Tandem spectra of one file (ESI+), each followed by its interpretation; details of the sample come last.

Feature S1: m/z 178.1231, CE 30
178.1230 (999, precursor), 133.0889 (14, C9H11N+•), 132.0813 (5, C9H10N+ (C2H6O lost)), 119.0494 (12, C8H7O+ (C3H9N lost)), 88.0219 (5)
What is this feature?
Likely formula C11H15NO ([M+H]+, ion C11H16NO+). Confidence 0.73. Retention time: 4.8 min.
Chance of each structure for C11H15NO [M+H]+: 2-(3,4-dihydro-2H-quinolin-1-yl)ethanol, OCCN1CCCc2ccccc21 0.35 | 8-ethyl-3-methyl-5H,7H,8H-pyrano[4,3-b]pyridine, CCC1COCc2cc(C)cnc21 0.14 | other 0.51

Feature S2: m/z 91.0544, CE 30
91.0544 (999, precursor), 88.6188 (11), 81.7105 (11), 79.2556 (13), 65.0388 (122, C5H5+ (C2H2 lost)), 55.4734 (12)
What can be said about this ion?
Composition C7H7+; not identified further. This scan alone may not settle the call. Confidence 0.93. Retention time: 4.9 min.

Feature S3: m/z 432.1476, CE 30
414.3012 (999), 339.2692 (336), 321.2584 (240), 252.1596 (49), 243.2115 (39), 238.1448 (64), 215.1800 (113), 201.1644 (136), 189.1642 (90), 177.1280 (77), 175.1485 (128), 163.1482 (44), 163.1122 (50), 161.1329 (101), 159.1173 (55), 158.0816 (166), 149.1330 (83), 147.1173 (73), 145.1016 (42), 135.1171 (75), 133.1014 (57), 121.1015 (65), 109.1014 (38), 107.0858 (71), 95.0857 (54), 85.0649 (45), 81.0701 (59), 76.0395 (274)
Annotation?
Fragments with one fitting formula: 163.1122 C11H15O+, 161.1329 C12H17+, 159.1173 C12H15+, 158.0816 C7H12NO3+, 149.1330 C11H17+, 147.1173 C11H15+, 135.1171 C10H15+, 133.1014 C10H13+, 121.1015 C9H13+, 107.0858 C8H11+, 95.0857 C7H11+, 81.0701 C6H9+, 76.0395 C2H6NO2+. Formula: undetermined. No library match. The spectrum may be mixed. Retention time: 4.9 min.

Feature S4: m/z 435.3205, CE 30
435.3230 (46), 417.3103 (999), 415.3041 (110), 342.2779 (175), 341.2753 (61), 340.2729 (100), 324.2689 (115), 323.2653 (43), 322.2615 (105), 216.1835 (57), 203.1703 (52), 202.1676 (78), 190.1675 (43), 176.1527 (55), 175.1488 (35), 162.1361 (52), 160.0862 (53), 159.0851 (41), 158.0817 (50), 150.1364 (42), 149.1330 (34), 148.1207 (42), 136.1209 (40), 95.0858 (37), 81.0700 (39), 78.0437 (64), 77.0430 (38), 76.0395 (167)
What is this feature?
Neutral losses: H2O to 417.3103. Fragments with one fitting formula: 158.0817 C7H12NO3+, 76.0395 C2H6NO2+. Ranked ion formulas (unconfirmed): C23H44N2NaO4+ (63% of fragment height). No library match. Retention time: 4.9 min.

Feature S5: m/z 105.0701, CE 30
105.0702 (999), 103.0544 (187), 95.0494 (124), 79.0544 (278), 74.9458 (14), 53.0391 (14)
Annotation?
Composition C8H9+; not identified further. Retention time: 4.9 min.

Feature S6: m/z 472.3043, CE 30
472.3044 (999, precursor), 454.2937 (55, C26H41NNaO4+ (H2O lost)), 397.2743 (13, C26H37O3+ (H6NNaO2 lost)), 396.2878 (7, C24H39NNaO2+ (C2H4O3 lost)), 118.0701 (9), 98.0216 (17, C2H5NNaO2+)
What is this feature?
Tentatively glycodeoxycholic acid, CC(CCC(=O)NCC(=O)O)C1CCC2C3CCC4CC(O)CCC4(C)C3CC(O)C12C (C26H43NO5, [M+Na]+). Confidence 0.55. Retention time: 4.8 min.
Chance of each structure for C26H43NO5 [M+Na]+: glycodeoxycholic acid, CC(CCC(=O)NCC(=O)O)C1CCC2C3CCC4CC(O)CCC4(C)C3CC(O)C12C 0.55 | Glycoursodeoxycholic acid, CC(CCC(=O)NCC(=O)O)C1CCC2C3C(O)CC4CC(O)CCC4(C)C3CCC12C 0.07 | Glycohyodeoxycholic acid, CC(CCC(=O)NCC(=O)O)C1CCC2C3CC(O)C4CC(O)CCC4(C)C3CCC12C 0.04 | other 0.34

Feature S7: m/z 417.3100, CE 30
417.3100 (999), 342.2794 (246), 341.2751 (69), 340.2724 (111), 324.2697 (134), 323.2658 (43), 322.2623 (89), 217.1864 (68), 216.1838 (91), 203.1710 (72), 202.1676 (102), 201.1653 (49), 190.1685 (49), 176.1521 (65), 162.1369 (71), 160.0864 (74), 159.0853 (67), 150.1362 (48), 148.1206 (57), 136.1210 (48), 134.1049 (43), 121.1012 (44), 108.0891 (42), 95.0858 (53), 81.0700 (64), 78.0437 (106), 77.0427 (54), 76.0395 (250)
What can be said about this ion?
Fragments with one fitting formula: 121.1012 C9H13+, 95.0858 C7H11+, 81.0700 C6H9+, 76.0395 C2H6NO2+. Formula: undetermined. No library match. Retention time: 4.9 min.

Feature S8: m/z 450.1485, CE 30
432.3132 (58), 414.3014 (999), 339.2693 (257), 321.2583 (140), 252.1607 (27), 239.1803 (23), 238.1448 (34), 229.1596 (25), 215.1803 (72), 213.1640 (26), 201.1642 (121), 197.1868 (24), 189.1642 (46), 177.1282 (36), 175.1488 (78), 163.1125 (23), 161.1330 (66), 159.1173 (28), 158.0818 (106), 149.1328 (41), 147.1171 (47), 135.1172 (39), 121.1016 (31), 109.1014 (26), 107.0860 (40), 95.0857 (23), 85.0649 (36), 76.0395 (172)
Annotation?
Fragments with one fitting formula: 161.1330 C12H17+, 158.0818 C7H12NO3+, 76.0395 C2H6NO2+. Formula: undetermined. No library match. Retention time: 4.9 min.

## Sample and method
Source: Homo sapiens
Instrument: Thermo Q Exactive Plus Orbitrap
Sample metadata: method: HILIC, positive mode; material: jejunum lumen supernatant; time: time point 13; factor: Time point 13
Data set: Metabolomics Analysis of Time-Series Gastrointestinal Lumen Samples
